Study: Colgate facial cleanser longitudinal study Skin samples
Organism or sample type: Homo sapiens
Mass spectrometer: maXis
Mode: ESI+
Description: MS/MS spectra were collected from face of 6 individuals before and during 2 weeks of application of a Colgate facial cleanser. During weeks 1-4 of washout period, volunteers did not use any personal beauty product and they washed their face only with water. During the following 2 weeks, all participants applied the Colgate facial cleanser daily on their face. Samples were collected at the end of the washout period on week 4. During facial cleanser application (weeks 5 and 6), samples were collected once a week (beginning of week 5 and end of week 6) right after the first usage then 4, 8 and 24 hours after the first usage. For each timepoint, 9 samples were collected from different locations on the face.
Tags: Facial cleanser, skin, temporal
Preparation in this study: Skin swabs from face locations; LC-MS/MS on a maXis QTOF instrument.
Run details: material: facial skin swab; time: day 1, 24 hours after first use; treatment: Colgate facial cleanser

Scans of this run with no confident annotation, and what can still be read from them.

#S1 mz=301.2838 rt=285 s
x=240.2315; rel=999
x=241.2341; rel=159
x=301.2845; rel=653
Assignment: [M+H]+ of C17H36N2O2; probably lauramidopropyl dimethylamine oxide, CCCCCCCCCCCC(=O)NCCC[N+](C)(C)[O-] or a near isomer. Likely class: Fatty Acyls. Estimated probability 0.76.
Assigned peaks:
- 240.2315: C15H30NO+
- 301.2845: C17H37N2O2+ precursor
Structure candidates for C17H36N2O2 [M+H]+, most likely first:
- lauramidopropyl dimethylamine oxide, CCCCCCCCCCCC(=O)NCCC[N+](C)(C)[O-], p=0.76
- none of these, p=0.24

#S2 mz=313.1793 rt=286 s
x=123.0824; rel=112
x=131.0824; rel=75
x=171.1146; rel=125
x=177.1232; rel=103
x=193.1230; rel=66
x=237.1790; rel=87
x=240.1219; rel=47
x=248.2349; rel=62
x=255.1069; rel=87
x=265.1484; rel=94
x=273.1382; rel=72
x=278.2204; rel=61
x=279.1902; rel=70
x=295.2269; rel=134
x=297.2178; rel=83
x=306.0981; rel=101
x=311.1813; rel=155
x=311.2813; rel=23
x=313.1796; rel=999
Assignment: Best ion formula, uncertain: C20H25O3+. This scan alone may not settle the call.

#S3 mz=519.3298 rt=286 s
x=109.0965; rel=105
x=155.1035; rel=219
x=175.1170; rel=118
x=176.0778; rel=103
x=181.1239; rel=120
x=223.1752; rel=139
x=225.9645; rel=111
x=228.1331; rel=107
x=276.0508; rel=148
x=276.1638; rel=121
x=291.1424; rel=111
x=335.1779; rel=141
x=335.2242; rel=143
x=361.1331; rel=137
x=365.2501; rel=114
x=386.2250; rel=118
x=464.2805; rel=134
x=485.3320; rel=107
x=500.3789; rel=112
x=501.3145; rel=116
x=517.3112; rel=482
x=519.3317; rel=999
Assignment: Best ion formula, uncertain: C28H48NaO7+. This scan alone may not settle the call.

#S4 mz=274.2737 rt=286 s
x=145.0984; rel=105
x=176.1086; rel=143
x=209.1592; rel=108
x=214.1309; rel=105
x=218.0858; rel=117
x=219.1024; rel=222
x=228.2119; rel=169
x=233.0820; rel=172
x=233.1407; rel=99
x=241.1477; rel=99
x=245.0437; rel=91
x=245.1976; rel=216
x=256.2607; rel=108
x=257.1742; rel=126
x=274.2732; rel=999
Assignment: Best ion formula, uncertain: C16H36NO2+.

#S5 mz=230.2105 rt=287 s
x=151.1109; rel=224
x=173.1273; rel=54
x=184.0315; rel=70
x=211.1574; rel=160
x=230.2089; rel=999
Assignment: Best ion formula, uncertain: C13H28NO2+.

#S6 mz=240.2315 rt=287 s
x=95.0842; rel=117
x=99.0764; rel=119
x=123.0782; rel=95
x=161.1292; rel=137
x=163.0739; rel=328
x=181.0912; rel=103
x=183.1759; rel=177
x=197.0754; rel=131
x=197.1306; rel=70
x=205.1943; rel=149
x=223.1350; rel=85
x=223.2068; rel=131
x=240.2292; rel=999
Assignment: Best ion formula, uncertain: C15H30NO+.

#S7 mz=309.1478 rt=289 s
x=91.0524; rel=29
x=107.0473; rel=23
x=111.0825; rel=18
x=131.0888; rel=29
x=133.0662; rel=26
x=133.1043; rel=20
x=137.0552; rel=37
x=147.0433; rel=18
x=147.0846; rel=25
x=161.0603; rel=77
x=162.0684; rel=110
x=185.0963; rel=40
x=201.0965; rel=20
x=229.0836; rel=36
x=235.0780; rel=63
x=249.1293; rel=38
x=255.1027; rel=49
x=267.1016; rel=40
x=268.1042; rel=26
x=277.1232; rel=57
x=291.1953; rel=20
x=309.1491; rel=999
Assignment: Best ion formula, uncertain: C20H21O3+.

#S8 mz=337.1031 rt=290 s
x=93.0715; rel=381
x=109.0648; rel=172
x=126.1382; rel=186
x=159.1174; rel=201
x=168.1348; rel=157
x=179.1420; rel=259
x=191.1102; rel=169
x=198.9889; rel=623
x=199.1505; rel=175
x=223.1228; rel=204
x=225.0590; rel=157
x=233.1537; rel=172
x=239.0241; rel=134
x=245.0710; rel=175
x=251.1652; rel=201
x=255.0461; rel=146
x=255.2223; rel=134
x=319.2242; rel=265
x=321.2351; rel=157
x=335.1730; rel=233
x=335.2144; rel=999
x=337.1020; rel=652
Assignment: Composition C18H18NaO5+; not identified further. Another ion of the same compound would help confirm this. Some main peaks are unassigned, so the spectrum may be mixed.

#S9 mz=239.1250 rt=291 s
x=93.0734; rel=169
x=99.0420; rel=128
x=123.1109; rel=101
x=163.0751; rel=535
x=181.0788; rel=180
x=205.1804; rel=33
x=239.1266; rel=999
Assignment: Best ion formula, uncertain: C11H20NaO4+.

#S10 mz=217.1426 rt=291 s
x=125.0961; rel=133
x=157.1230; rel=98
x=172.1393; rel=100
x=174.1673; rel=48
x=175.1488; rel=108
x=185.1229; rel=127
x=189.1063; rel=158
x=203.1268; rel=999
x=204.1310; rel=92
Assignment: C11H21O4+; most likely C11H20O4 as [M+H]+. No structure assigned. This scan alone may not settle the call. Estimated probability 0.93.
Assigned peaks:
- 125.0961: C8H13O+
- 157.1230: C9H17O2+
- 203.1268: C10H19O4+
Structure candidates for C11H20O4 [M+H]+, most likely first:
- Dimethyl azelate, COC(=O)CCCCCCCC(=O)OC, p=0.37
- Undecanedioic acid, O=C(O)CCCCCCCCCC(=O)O, p=0.05
- 10-Methoxy-10-oxodecanoic acid, COC(=O)CCCCCCCCC(=O)O, p=0.04
- none of these, p=0.54

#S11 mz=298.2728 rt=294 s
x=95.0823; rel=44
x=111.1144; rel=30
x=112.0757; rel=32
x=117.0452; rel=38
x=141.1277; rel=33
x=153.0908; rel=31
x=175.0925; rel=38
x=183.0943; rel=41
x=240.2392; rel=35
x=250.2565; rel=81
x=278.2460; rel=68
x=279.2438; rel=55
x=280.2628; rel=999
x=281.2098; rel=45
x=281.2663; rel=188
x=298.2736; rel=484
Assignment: C18H36NO2+; most likely C18H35NO2 as [M+H]+. No structure assigned. This scan alone may not settle the call. Estimated probability 0.78.
Assigned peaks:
- 280.2628: C18H34NO+
- 298.2736: C18H36NO2+ precursor

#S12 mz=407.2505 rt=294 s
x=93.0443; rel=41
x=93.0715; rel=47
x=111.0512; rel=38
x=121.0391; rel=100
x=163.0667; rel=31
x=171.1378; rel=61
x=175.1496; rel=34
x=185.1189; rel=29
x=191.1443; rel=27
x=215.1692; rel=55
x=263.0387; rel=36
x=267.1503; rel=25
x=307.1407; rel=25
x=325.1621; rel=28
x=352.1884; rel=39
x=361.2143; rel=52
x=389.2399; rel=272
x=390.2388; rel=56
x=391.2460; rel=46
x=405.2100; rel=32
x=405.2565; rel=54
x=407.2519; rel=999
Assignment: Precursor loses H2O to 389.2399.

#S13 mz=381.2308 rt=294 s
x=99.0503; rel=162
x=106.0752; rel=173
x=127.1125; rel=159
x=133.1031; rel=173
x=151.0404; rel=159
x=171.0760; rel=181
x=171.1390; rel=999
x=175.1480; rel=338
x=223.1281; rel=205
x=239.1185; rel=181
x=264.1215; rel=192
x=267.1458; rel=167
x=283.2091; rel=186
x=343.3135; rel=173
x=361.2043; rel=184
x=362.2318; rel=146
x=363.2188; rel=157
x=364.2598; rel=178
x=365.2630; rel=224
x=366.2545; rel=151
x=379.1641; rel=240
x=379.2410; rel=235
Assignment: Precursor loses H2O to 363.2188. By mass alone: 127.1125 C8H15O+.

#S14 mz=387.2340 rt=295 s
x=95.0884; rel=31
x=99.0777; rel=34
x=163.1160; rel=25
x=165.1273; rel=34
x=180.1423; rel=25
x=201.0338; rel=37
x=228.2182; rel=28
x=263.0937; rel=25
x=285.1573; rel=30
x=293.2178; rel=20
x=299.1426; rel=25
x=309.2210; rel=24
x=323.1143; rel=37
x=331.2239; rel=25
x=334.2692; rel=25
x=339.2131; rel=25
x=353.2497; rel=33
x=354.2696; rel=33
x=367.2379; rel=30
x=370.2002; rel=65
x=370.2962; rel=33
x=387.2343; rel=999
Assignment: Composition C18H36NaO7+; not identified further. Another ion of the same compound would help confirm this.

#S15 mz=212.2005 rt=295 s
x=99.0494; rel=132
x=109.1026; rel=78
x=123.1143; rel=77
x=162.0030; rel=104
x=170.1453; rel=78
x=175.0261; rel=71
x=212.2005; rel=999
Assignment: Best ion formula, uncertain: C13H26NO+.
